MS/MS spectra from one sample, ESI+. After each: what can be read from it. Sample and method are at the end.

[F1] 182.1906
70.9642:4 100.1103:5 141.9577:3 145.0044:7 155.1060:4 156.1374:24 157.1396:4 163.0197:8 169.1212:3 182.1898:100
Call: Best ion formula, uncertain: C12H24N+. A better scan would help confirm this. Eluted at 242 s.

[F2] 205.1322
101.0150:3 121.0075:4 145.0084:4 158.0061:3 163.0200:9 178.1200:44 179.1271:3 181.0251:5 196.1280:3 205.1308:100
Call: Best ion formula, uncertain: C10H18N2NaO+. A better scan would help confirm this. Estimated probability 0.82. Eluted at 250 s.
Peaks: 178.1200 C9H17NNaO+ (HCN lost); 205.1308 C10H18N2NaO+ precursor

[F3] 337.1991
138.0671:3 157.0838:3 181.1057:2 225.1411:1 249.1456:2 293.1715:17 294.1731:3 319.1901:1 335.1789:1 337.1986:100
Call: [M+H]+ of C15H24N6O3, probably C1CN(c2nc(N3CCOCC3)nc(N3CCOCC3)n2)CCO1. Likely class: Triazines. Estimated probability 0.71. Eluted at 250 s.
Structure candidates for C15H24N6O3 [M+H]+, most likely first: 0.71 C1CN(c2nc(N3CCOCC3)nc(N3CCOCC3)n2)CCO1; 0.04 4-(3,5-dimorpholin-4-yl-1,2,4-triazin-6-yl)morpholine, C1CN(c2nnc(N3CCOCC3)c(N3CCOCC3)n2)CCO1; 0.25 not listed
Peaks: 138.0671 C6H8N3O+ (C9H17N3O2 lost); 249.1456 C11H17N6O+ (C4H8O2 lost); 293.1715 C13H21N6O2+ (C2H4O lost); 319.1901 C15H23N6O2+ (H2O lost); 337.1986 C15H25N6O3+ precursor

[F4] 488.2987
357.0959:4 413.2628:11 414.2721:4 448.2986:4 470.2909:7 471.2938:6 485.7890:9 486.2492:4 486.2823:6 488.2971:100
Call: C26H43NNaO6+; most likely C26H43NO6 as [M+Na]+. No structure assigned. Eluted at 332 s.

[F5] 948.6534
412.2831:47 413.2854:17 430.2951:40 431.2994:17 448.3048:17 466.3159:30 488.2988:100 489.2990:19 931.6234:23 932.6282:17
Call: Best ion formula, uncertain: C52H90N3O12+. Another ion of the same compound would help confirm this. Estimated probability 0.88. Eluted at 333 s.
Peaks: 931.6234 C52H87N2O12+ (NH3 lost); 932.6282 C51H86N3O12+ (CH4 lost)

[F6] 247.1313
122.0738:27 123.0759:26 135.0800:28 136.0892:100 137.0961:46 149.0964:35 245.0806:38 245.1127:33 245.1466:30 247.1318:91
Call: Best ion formula, uncertain: C15H19O3+. This spectrum alone may not be enough to confirm it. Eluted at 360 s.

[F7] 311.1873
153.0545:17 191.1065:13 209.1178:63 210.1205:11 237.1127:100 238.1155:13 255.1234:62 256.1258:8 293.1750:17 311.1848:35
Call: Best ion formula, uncertain: C17H27O5+. Estimated probability 0.74. Eluted at 378 s.
Peaks: 153.0545 C8H9O3+ (C9H18O2 lost); 191.1065 C12H15O2+ (C5H12O3 lost); 209.1178 C12H17O3+ (C5H10O2 lost); 237.1127 C13H17O4+ (C4H10O lost); 255.1234 C13H19O5+ (C4H8 lost); 293.1750 C17H25O4+ (H2O lost); 311.1848 C17H27O5+ precursor

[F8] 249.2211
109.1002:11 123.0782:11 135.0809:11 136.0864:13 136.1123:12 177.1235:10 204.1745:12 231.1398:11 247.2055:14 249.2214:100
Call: Best ion formula, uncertain: C17H29O+. Eluted at 387 s.

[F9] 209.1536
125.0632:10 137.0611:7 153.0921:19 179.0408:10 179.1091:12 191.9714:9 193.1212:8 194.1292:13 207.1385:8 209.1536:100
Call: C13H21O2+; most likely C13H20O2 as [M+H]+. No structure assigned. Eluted at 388 s.

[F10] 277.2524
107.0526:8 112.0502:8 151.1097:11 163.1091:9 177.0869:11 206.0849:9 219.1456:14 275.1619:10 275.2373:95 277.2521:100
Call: Composition C19H33O+; not identified further. A better scan would help confirm this. Eluted at 389 s.

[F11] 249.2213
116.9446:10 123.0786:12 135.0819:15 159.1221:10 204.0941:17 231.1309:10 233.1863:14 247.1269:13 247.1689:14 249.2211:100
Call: Best ion formula, uncertain: C17H29O+. A better scan would help confirm this. Eluted at 393 s.

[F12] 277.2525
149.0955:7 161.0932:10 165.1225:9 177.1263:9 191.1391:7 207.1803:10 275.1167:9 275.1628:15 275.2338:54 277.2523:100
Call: Best ion formula, uncertain: C19H33O+. A better scan would help confirm this. Eluted at 394 s.

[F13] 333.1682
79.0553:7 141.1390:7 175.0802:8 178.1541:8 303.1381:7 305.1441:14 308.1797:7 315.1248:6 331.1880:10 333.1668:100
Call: Best ion formula, uncertain: C17H26NaO5+. A better scan would help confirm this. Eluted at 398 s.

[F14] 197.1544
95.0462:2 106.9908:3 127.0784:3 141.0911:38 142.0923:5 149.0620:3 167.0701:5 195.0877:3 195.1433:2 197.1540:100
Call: C12H21O2+; most likely C12H20O2 as [M+H]+. No structure assigned. Estimated probability 0.80. Eluted at 405 s.
Peaks: 141.0911 C8H13O2+ (C4H8 lost); 197.1540 C12H21O2+ precursor

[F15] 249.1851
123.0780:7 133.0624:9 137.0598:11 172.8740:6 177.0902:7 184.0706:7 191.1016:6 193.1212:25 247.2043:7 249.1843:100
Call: C16H25O2+; most likely C16H24O2 as [M+H]+. No structure assigned. Eluted at 447 s.

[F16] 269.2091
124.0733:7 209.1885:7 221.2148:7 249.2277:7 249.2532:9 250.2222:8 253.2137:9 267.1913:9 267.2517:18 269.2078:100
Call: Losses from the precursor: C2H4O2 to 209.1885. Formula: undetermined. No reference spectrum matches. Eluted at 450 s.

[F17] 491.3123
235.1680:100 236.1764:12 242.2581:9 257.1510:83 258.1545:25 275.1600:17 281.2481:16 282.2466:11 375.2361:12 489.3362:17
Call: [2M+Na]+ of C15H22O2, probably 3,5-Ditert-butyl-4-hydroxybenzaldehyde, CC(C)(C)c1cc(C=O)cc(C(C)(C)C)c1O. Another ion of the same compound would help confirm this. Estimated probability 0.73. Eluted at 450 s.
Peaks: 257.1510 C15H22NaO2+; 275.1600 C15H24NaO3+; 281.2481 C18H33O2+

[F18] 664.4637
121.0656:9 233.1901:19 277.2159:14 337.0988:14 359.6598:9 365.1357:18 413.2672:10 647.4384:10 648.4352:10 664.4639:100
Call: Losses from the precursor: NH3 to 647.4384. Ranked ion formulas (unconfirmed): C40H62N3O5+ (69% of fragment height). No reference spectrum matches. Eluted at 456 s.

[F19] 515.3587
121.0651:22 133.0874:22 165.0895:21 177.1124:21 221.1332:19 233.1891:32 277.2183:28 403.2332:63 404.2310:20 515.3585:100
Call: [M+H]+ of C28H50O8; best candidate, uncertain: CC(C)(C)CC(C)(C)c1ccc(OCCOCCOCCOCCOCCOCCOCCO)cc1. Likely class: Benzene and substituted derivatives. Estimated probability 0.60. Eluted at 459 s.
Structure candidates for C28H50O8 [M+H]+, most likely first: 0.60 CC(C)(C)CC(C)(C)c1ccc(OCCOCCOCCOCCOCCOCCOCCO)cc1; 0.40 not listed
Peaks: 121.0651 C8H9O+; 221.1332 C17H17+; 233.1891 C16H25O+; 277.2183 C18H29O2+; 403.2332 C20H35O8+ (C8H16 lost); 515.3585 C28H51O8+ precursor

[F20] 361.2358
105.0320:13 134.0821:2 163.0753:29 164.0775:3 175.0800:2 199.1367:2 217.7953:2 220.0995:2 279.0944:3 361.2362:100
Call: Best ion formula, uncertain: C20H34NaO4+. A better scan would help confirm this. Estimated probability 0.72. Eluted at 461 s.
Peaks: 105.0320 C5H6NaO+; 163.0753 C10H11O2+ (C10H23NaO2 lost); 361.2362 C20H34NaO4+ precursor

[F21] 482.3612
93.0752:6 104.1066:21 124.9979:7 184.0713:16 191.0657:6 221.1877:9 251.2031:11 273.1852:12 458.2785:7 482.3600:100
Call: Composition C24H53NO6P+; not identified further. A better scan would help confirm this. Eluted at 468 s.

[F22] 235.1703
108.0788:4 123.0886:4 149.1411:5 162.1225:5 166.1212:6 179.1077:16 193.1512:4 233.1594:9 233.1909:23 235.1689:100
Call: Best ion formula, uncertain: C15H23O2+. A better scan would help confirm this. Eluted at 475 s.

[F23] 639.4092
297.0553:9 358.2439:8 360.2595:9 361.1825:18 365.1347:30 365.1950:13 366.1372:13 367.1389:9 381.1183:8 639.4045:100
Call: Best ion formula, uncertain: C33H60NaO10+. Another ion of the same compound would help confirm this. Eluted at 478 s.

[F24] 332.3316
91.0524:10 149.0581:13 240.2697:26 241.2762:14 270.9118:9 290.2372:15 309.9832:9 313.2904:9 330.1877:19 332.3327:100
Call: [M]+ of C23H42N; a weak lead is Benzyl-dimethyl-tetradecylammonium, CCCCCCCCCCCCCC[N+](C)(C)Cc1ccccc1 or something close to it. Eluted at 480 s.

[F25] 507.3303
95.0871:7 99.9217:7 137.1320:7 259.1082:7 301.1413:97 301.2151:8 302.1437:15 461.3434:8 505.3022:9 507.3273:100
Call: By mass alone: 95.0871 C7H11+. Formula: undetermined. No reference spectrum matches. Eluted at 481 s.

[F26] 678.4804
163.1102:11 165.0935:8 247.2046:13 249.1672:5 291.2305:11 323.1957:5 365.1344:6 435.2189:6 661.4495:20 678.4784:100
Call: Best ion formula, uncertain: C35H68NO11+. Eluted at 483 s.

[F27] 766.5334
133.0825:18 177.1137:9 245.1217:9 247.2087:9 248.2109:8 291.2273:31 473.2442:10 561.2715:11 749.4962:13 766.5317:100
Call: Best ion formula, uncertain: C39H76NO13+. Eluted at 483 s.

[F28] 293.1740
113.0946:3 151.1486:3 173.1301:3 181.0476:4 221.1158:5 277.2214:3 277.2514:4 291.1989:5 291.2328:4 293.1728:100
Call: Best ion formula, uncertain: C17H25O4+. Eluted at 491 s.

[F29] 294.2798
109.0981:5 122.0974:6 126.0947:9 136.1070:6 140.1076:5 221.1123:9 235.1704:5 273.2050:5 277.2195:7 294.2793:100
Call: Best ion formula, uncertain: C19H36NO+. A better scan would help confirm this. Eluted at 495 s.

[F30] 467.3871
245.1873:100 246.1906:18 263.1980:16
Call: Best ion formula, uncertain: C30H52NaO2+. Estimated probability 0.85. Eluted at 503 s.
Peaks: 245.1873 C15H26NaO+; 263.1980 C15H28NaO2+

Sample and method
Organism or sample type: Tunicata
Mass spectrometer: Bruker Maxis qTOF
Study design: Extracts of South African tunicates were profiled by LC-MS/MS for molecular networking. The runs are individual collected specimens with no designed comparison.
Preparation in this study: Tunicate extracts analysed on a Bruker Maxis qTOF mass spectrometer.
Setting: South Africa marine collection
Material: tunicate extract
Method: Bruker Maxis qTOF
Dataset: South African Tunicate Collection
